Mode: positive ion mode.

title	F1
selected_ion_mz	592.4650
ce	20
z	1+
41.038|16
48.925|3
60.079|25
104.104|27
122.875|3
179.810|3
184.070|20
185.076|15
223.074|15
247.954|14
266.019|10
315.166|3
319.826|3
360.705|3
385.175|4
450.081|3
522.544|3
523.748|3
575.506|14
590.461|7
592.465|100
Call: Tentative composition C32H67NO6P+. tR 15.7 min.

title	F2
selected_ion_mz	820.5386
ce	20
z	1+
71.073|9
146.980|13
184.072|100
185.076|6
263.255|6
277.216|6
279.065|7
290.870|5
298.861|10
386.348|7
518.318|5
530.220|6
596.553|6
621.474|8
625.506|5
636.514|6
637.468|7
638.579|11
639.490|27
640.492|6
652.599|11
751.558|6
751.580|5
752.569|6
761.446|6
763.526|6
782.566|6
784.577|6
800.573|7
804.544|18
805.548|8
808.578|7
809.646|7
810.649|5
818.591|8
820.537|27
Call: Tentative composition C44H80NNaO9P+. The call may need more than this one scan. (p = 0.65) The spectrum may be mixed. tR 15.7 min.
Peaks: 820.537 C44H80NNaO9P+ (precursor); 751.558 C44H80O7P+ (loss of NNaO2); 638.579 C41H77NNaO2+ (loss of C3H3O7P); 518.318 C24H50NNaO7P+; 146.980 C3HNO6+•

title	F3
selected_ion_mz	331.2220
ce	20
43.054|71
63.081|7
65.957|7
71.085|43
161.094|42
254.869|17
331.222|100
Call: Fragments with one fitting formula: 71.085 C5H11+, 43.054 C3H7+. No confident formula. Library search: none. tR 15.8 min.

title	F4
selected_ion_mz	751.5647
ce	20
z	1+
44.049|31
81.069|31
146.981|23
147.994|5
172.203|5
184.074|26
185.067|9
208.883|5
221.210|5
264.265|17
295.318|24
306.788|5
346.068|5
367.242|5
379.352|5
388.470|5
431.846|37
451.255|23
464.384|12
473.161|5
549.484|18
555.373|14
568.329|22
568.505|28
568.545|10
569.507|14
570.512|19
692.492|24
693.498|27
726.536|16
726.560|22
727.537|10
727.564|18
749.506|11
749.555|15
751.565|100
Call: Composition C41H81N2NaO6P+; not identified further. This ion alone may not settle the call. tR 15.8 min.

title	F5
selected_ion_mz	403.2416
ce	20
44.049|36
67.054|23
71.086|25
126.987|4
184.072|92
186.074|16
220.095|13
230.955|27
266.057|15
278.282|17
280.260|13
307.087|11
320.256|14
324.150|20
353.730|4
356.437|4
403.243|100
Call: Fragments with one fitting formula: 67.054 C5H7+, 44.049 C2H6N+. No confident formula. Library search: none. tR 15.8 min.

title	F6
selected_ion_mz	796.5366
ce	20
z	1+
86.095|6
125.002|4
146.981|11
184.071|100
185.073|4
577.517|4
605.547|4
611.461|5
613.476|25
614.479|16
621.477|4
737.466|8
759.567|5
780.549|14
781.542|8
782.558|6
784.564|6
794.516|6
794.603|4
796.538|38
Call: Tentative composition C42H80NNaO9P+. (p = 0.64). tR 15.8 min.
Peaks: 796.538 C42H80NNaO9P+ (precursor); 737.466 C39H71NaO9P+ (loss of C3H9N); 605.547 C39H73O4+ (loss of C3H7NNaO5P); 146.981 C2H5NaO4P+; 86.095 C5H12N+

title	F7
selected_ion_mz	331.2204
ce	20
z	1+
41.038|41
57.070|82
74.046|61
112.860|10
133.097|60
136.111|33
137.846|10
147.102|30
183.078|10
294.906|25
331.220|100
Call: Fragments with one fitting formula: 136.111 C9H14N+, 41.038 C3H5+. No confident formula. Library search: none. tR 15.8 min.

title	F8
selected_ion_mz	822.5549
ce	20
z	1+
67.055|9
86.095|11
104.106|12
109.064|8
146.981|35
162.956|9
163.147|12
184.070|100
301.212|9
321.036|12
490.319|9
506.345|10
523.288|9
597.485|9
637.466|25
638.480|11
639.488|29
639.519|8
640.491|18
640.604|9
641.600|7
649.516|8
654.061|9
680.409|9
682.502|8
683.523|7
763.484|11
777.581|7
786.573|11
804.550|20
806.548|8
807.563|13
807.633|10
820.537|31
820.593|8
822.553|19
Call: Tentative composition C44H82NNaO9P+. This ion alone may not settle the call. tR 15.8 min.

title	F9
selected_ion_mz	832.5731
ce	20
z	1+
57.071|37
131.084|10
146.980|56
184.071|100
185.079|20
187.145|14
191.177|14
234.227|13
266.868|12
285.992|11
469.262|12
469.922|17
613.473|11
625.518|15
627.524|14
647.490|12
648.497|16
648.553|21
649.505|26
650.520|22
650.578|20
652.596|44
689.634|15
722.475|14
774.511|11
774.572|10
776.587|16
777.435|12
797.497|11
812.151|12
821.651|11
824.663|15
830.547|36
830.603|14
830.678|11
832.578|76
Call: Tentative composition C46H84NNaO8P+. This scan alone may not settle the call. (p = 0.70). tR 15.8 min.
Peaks: 832.578 C46H84NNaO8P+ (precursor); 774.511 C43H76NaO8P+•; 650.520 C37H74NNaO4P+ (loss of C9H10O4); 648.553 C40H74NO5+ (loss of C6H10NaO3P); 625.518 C44H67NO+•; 185.079 C9H13O4+; 146.980 C2H5NaO4P+; 131.084 C10H11+

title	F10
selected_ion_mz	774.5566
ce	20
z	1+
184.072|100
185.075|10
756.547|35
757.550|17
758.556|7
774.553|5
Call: C42H81NO9P+; most likely C42H80NO9P as [M+H]+. No structure assigned. Class: Glycerophospholipids. (p = 0.95). tR 15.8 min.
Peaks: 774.553 C42H81NO9P+ (precursor); 756.547 C42H79NO8P+ (loss of H2O); 184.072 C5H15NO4P+

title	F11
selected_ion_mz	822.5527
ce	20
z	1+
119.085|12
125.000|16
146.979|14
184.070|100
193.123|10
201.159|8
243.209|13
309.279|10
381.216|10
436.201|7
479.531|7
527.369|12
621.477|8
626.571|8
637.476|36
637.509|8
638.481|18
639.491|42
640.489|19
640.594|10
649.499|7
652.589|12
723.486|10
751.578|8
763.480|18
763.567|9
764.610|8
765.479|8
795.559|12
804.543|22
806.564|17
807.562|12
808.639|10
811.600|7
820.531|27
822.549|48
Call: Precursor loses H2O to 804.543, C3H9N to 763.480. No confident formula. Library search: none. tR 15.8 min.

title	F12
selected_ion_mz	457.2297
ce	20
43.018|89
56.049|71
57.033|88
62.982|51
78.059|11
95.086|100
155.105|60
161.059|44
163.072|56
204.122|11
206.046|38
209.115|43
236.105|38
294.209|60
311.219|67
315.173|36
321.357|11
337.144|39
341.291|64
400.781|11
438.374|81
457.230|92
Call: Fragments with one fitting formula: 57.033 C3H5O+, 56.049 C3H6N+, 43.018 C2H3O+. No confident formula. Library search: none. tR 15.8 min.

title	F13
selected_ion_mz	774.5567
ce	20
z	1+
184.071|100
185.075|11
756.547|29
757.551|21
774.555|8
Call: Tentative composition C42H81NO9P+. The call may need more than this one scan. (p = 0.79). tR 15.8 min.
Peaks: 774.555 C42H81NO9P+ (precursor); 756.547 C42H79NO8P+ (loss of H2O); 184.071 C5H15NO4P+

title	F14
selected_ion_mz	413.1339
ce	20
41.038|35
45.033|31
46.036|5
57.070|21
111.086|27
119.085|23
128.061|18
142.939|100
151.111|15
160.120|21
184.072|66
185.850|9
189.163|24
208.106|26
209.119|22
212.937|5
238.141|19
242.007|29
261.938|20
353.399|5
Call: Fragments with one fitting formula: 151.111 C10H15O+, 119.085 C9H11+, 45.033 C2H5O+, 41.038 C3H5+. No confident formula. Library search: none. tR 15.8 min.

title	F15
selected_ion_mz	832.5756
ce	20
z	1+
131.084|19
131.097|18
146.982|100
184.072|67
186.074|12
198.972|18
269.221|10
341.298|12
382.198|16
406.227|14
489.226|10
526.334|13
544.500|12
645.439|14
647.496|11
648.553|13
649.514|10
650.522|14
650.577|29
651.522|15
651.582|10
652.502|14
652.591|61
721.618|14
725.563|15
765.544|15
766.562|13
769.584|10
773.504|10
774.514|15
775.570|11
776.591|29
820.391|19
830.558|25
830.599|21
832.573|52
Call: Tentatively the lipid PC O-38:5;O (C46H84NO8P, [M+Na]+). (p = 0.57). tR 15.8 min.
Peaks: 832.573 C46H84NNaO8P+ (precursor); 773.504 C43H75NaO8P+ (loss of C3H9N); 649.514 C43H69O4+ (loss of C3H15NNaO4P); 648.553 C40H74NO5+ (loss of C6H10NaO3P); 382.198 C23H28NO4+; 146.982 C2H5NaO4P+; 131.084 C10H11+

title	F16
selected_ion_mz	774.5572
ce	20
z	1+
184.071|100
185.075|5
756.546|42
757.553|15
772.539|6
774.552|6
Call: C42H81NO9P+; most likely C42H80NO9P as [M+H]+. No structure assigned. (p = 0.94). tR 15.8 min.
Peaks: 774.552 C42H81NO9P+ (precursor); 756.546 C42H79NO8P+ (loss of H2O); 184.071 C5H15NO4P+

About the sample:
Organism: Homo sapiens
Instrument: Bruker TIMS tof MS
Preparation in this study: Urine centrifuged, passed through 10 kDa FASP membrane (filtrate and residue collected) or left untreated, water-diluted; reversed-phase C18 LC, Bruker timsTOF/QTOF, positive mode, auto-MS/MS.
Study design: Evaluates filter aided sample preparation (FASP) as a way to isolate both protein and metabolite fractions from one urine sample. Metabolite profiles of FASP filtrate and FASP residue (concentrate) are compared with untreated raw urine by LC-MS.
Material: urine
Extract: FASP residue (concentrate)
Sample: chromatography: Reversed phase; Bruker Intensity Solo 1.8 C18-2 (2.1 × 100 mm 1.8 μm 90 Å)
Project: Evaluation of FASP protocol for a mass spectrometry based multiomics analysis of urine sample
